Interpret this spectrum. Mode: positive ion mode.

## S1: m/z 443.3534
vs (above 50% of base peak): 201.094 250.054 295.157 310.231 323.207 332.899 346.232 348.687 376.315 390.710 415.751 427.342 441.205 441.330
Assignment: Ion formula probably C29H47O3+. A better scan would help confirm this. Much of the strong signal is not assigned to this ion. Eluted at 7.3 min.

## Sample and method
Organism: Cyanobacteria
MS platform: maXis
Preparation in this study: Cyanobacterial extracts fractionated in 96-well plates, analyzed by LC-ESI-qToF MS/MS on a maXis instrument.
Method: LC-ESI-qToF MS/MS, maXis
Project: Cyanobacteria
